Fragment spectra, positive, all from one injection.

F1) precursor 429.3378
81.070 3 C6H9+
95.087 4 C7H11+
121.102 2
135.117 3
149.132 2
159.118 3
161.132 3
173.132 3 C13H17+
175.150 6
177.163 8
189.164 3 C14H21+
193.159 4 C13H21O+
205.158 3 C14H21O+
207.173 4
287.199 7
319.299 7 C22H39O+
379.300 6 C27H39O+ (CH6O2 lost)
397.309 10
411.325 15 C28H43O2+ (H2O lost)
412.326 3
413.300 4
429.337 100 precursor
Annotation?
Ion C28H45O3+, likely [M+H]+ of C28H44O3; structure open. Confidence 0.84. RT = 9.0 min

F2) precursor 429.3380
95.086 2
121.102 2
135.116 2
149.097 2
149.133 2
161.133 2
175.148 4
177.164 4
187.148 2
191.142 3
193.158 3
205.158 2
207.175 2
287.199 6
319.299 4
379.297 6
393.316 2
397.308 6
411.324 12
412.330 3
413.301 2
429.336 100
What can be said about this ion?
Ion C28H45O3+, likely [M+H]+ of C28H44O3; structure open. RT = 9.1 min

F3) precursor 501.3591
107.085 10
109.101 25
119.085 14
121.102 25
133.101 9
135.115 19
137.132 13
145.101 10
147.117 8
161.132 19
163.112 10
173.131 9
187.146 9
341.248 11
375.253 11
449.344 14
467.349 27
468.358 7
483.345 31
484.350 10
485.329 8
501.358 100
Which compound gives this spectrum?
Ion formula C31H49O5+; adduct and structure open. RT = 9.0 min

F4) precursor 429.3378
149.095 4
149.133 5
161.132 10
173.133 4 C13H17+
175.148 22
187.147 4
189.165 6 C14H21+
193.158 13
205.158 6
207.140 4 C13H19O2+
207.173 10
221.154 4 C14H21O2+
223.173 5
319.297 8
361.289 8 C27H37+ (CH8O3 lost)
379.298 15
397.309 100 C27H41O2+ (CH4O lost)
398.315 24
411.325 20 C28H43O2+ (H2O lost)
412.329 4
415.320 6 C27H43O3+ (CH2 lost)
429.337 90 precursor
Annotation?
Ion C28H45O3+, likely [M+H]+ of C28H44O3; structure open. Confidence 0.84. RT = 9.3 min

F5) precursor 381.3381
81.070 31 C6H9+
83.086 9 C6H11+
95.086 61 C7H11+
97.101 17 C7H13+
109.101 48 C8H13+
111.117 12 C8H15+
121.101 11
123.117 29
125.133 6 C9H17+
135.116 14
137.132 20 C10H17+
149.132 12
151.148 11
163.148 8
165.164 8 C12H21+
221.225 4
265.253 5 C18H33O+
279.267 4
303.303 37
304.306 6
321.315 100 C22H41O+ (C2H4O2 lost)
322.318 15
Which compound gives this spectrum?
Best ion formula, uncertain: C24H45O3+. Confidence 0.79. RT = 9.2 min

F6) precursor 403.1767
121.065 10 C8H9O+
125.059 14 C7H9O2+
133.065 19 C9H9O+
149.060 16 C9H9O2+
151.075 25 C9H11O2+
161.059 100 C10H9O2+
162.064 9
211.110 8
229.123 11 C15H17O2+
239.108 10 C16H15O2+
257.120 9 C16H17O3+
267.101 20
268.110 33 C17H16O3+•
269.115 11
285.111 9
295.098 8
310.117 14
343.154 17 C20H23O5+ (C2H4O2 lost)
361.166 10 C20H25O6+ (C2H2O lost)
385.165 64 C22H25O6+ (H2O lost)
386.167 10
403.175 67 precursor
Annotation?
Ion C22H27O7+, likely [M+H]+ of C22H26O7; structure open. Confidence 0.85. RT = 9.4 min

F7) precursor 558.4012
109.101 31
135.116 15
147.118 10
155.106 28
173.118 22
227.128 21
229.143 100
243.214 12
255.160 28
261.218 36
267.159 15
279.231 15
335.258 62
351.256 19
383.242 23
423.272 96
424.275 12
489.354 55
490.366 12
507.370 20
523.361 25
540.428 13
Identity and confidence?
Unassigned. RT = 9.2 min

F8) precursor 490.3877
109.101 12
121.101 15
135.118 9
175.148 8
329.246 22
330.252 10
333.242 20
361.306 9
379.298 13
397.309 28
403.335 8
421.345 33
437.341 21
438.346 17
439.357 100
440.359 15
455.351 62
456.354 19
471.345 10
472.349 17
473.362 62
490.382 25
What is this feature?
Ion C30H52NO4+, likely [M+NH4]+ of C30H48O4; structure open. RT = 9.5 min

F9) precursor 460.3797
159.116 4
161.132 5
175.149 4
177.127 4 C12H17O+
177.164 4
187.150 5 C14H19+
191.144 4
191.178 7
201.163 10
203.178 5
205.160 7 C14H21O+
217.159 5 C15H21O+
219.173 6
397.343 4
407.331 45 C29H43O+ (2 H2O + NH3 lost)
408.335 11
425.342 100 C29H45O2+ (H2O + NH3 lost)
426.345 23
442.335 9
443.350 34
444.356 6
460.376 9 precursor
Best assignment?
Ion C29H50NO3+, likely [M+NH4]+ of C29H46O3; structure open. This scan alone may not settle the call. Confidence 0.89. RT = 9.4 min

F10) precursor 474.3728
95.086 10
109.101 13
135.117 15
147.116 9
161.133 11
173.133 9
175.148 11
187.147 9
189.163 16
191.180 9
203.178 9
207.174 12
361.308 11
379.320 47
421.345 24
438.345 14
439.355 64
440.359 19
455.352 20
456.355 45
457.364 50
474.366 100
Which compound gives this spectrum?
Fragments with one fitting formula: 173.133 C13H17+, 95.086 C7H11+. RT = 9.3 min

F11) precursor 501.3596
107.085 8 C8H11+
109.101 21 C8H13+
119.085 13 C9H11+
121.101 22
133.101 7
135.117 12
137.133 11 C10H17+
145.101 7 C11H13+
161.133 12
163.112 14 C11H15O+
173.132 9 C13H17+
187.147 9
287.236 6 C20H31O+
341.248 11 C23H33O2+
359.258 7 C23H35O3+
375.253 18 C23H35O4+
449.339 12
467.351 33
468.355 8
483.347 30 C31H47O4+ (H2O lost)
484.349 7
501.358 100 precursor
Annotation?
Ion formula C31H49O5+; adduct and structure open. Confidence 1.00. RT = 9.1 min

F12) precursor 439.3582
89.059 3
109.101 7 C8H13+
121.100 3
133.088 7
135.115 3
149.130 3
161.130 2
175.148 4
177.115 3
187.151 3
189.164 4 C14H21+
203.180 5 C15H23+
207.176 3 C14H23O+
239.147 21
240.153 4
261.185 21 C17H25O2+
361.307 3
379.317 3
403.338 3 C30H43+ (2 H2O lost)
421.347 21 C30H45O+ (H2O lost)
422.353 6 C30H46O+•
439.357 100 precursor
Annotation?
Best ion formula, uncertain: C30H47O2+. This scan alone may not settle the call. Confidence 0.86. RT = 9.4 min

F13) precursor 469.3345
95.085 6 C7H11+
107.085 8 C8H11+
109.101 8 C8H13+
121.101 10
123.116 7
133.101 5
135.115 6
137.096 7 C9H13O+
173.131 7
177.091 7 C11H13O2+
177.127 7
189.161 5
221.153 31 C14H21O2+
287.233 8
423.325 43 C29H43O2+ (CH2O2 lost)
424.325 9
433.331 7
435.324 6
451.324 56 C30H43O3+ (H2O lost)
452.323 11
453.337 10
469.337 100 precursor
What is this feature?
Best ion formula, uncertain: C30H45O4+. Confidence 0.81. RT = 9.2 min

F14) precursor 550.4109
109.101 34 C8H13+
121.065 29 C8H9O+
121.101 23
123.081 38 C8H11O+
123.116 21
135.115 26
147.117 25
181.121 36
189.162 31
191.179 62 C14H23+
201.163 36
203.180 48 C15H23+
207.138 36 C13H19O2+
269.224 36
287.240 21 C20H31O+
337.236 95 C20H33O4+
341.282 22
379.300 31
397.310 100
455.352 89 C30H47O3+ (C2H9NO3 lost)
499.378 43
515.373 25 C32H51O5+ (H2O + NH3 lost)
What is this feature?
Best ion formula, uncertain: C32H56NO6+. Confidence 0.57. RT = 9.0 min.
Chance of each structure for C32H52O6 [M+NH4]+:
  alisol A 24-acetate, CC(=O)OC(C(O)CC(C)C1=C2CC(O)C3C4(C)CCC(=O)C(C)(C)C4CCC3(C)C2(C)CC1)C(C)(C)O (0.13)
  not listed (0.87)

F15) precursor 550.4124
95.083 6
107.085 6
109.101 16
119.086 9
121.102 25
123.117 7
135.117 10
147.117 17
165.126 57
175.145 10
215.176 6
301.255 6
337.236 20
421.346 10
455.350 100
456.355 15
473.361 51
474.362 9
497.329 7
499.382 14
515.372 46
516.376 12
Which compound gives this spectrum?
Ion C32H56NO6+, likely [M+NH4]+ of C32H52O6; structure open. RT = 9.3 min

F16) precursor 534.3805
95.085 34
99.081 37 C6H11O+
107.085 20 C8H11+
121.101 52
123.117 28
137.096 39 C9H13O+
139.112 100 C9H15O+
145.102 24 C11H13+
157.123 43 C9H17O2+
161.133 24
163.111 41 C11H15O+
175.148 34
181.122 98 C11H17O2+
189.129 31 C13H17O+
194.154 23 C12H20NO+
203.140 24
245.225 23
273.220 58
290.247 64
318.242 43 C20H32NO2+
439.356 29
499.359 30
Which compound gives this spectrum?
Best ion formula, uncertain: C31H52NO6+. Confidence 0.84. RT = 9.4 min

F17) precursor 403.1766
95.089 4
219.210 32
225.094 4
255.100 19
255.138 4
257.118 6 C16H17O3+
267.139 6 C18H19O2+
295.134 5 C19H19O3+
297.145 12
301.107 5 C17H17O5+
307.129 8
325.143 62 C20H21O4+ (C2H6O3 lost)
326.146 13
327.158 4 C20H23O4+ (C2H4O3 lost)
343.155 100 C20H23O5+ (C2H4O2 lost)
344.157 18
361.163 5
367.155 6 C22H23O5+ (2 H2O lost)
367.297 7
385.167 5 C22H25O6+ (H2O lost)
385.309 10
403.179 10 precursor
Best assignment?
Ion C22H27O7+, likely [M+H]+ of C22H26O7; structure open. Confidence 0.79. RT = 9.1 min

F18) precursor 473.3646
95.086 4 C7H11+
109.101 4
121.100 4
127.112 4 C8H15O+
135.117 5
147.116 4
149.132 4
161.133 4
189.163 5 C14H21+
207.174 4
235.169 10 C15H23O2+
287.199 11
331.225 6
379.306 5
397.308 7
437.341 7 C30H45O2+ (2 H2O lost)
438.344 5
439.355 14
455.352 22 C30H47O3+ (H2O lost)
456.355 11
457.331 15 C29H45O4+ (CH4 lost)
473.363 100 precursor
Identity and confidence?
Ion C30H49O4+, likely [M+H]+ of C30H48O4; structure open. This scan alone may not settle the call. Confidence 0.79. RT = 9.2 min.
Chance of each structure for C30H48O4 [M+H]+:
  Hederagenin, CC1(C)CCC2(C(=O)O)CCC3(C)C(=CCC4C5(C)CCC(O)C(C)(CO)C5CCC43C)C2C1 (0.14)
  Salaspermic acid, CC1C2(O)CCC3C4(C)CCC5(C)C6CC(C)(C(=O)O)CCC6(C)CCC5(C)C4CCC13CO2 (0.12)
  Maslinic acid, CC1(C)CCC2(C(=O)O)CCC3(C)C(=CCC4C5(C)CC(O)C(O)C(C)(C)C5CCC43C)C2C1 (0.09)
  Triptotriterpenic acid A, CC1(C(=O)O)CC(O)C2(C)CCC3(C)C(=CCC4C5(C)CCC(O)C(C)(C)C5CCC43C)C2C1 (0.07)
  Gypensapogenin E, CC(C)(O)CC1C=C(C2CCC3(C)C2CCC2C4(C)CCC(O)C(C)(C)C4CCC23C)C(=O)O1 (0.04)
  not listed (0.54)

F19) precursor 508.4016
121.101 21
125.096 24 C8H13O+
133.101 19
135.117 29
147.116 45
149.133 20
159.117 30
161.132 27
177.127 26
187.148 22 C14H19+
189.164 43 C14H21+
201.163 27
203.179 26 C15H23+
207.174 81 C14H23O+
215.179 19 C16H23+
229.195 19 C17H25+
341.284 30
367.299 100
375.289 24 C24H39O3+
439.357 36
440.365 27
473.362 72 C30H49O4+ (H2O + NH3 lost)
What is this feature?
Ion C30H54NO5+, likely [M+NH4]+ of C30H50O5; structure open. Confidence 0.96. RT = 9.2 min

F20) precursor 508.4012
109.101 34 C8H13+
121.101 32
135.117 30
141.090 26
147.116 23
149.132 27
159.115 30
161.131 25
173.131 34
175.147 23
187.147 23
189.162 22
191.180 29 C14H23+
215.179 22 C16H23+
229.195 60 C17H25+
247.207 27 C17H27O+
439.355 27
455.348 34
457.368 25
473.362 100 C30H49O4+ (H2O + NH3 lost)
491.373 66 C30H51O5+ (NH3 lost)
508.399 61 precursor
Best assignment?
Best ion formula, uncertain: C30H54NO5+. Confidence 0.81. RT = 9.1 min

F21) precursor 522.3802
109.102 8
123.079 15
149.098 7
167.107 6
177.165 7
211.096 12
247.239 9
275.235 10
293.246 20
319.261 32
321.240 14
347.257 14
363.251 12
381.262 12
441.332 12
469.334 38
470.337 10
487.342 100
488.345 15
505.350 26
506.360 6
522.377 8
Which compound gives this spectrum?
Ion formula C30H52NO6+; adduct and structure open. This scan alone may not settle the call. RT = 9.5 min

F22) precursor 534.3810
95.086 34 C7H11+
99.081 43 C6H11O+
109.100 27
121.101 71
137.095 33
139.112 100 C9H15O+
145.099 26
147.116 23
157.123 53 C9H17O2+
161.130 30
163.111 55
175.148 24
181.122 80 C11H17O2+
189.127 28 C13H17O+
194.153 32
203.145 29 C14H19O+
273.222 62 C19H29O+
290.248 59 C19H32NO+
318.242 31
439.360 38 C30H47O2+ (CH5NO4 lost)
499.344 33 C31H47O5+ (H2O + NH3 lost)
499.377 32
Best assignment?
Best ion formula, uncertain: C31H52NO6+. Confidence 0.84. RT = 9.4 min

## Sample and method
Source given for the study: eudicotyledons
Mass spectrometer: Maxis II q-TOF
Preparation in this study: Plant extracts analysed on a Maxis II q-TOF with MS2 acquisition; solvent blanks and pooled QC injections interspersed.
Data set: Various plant parts
Keywords: Euphorbia, LC-MS
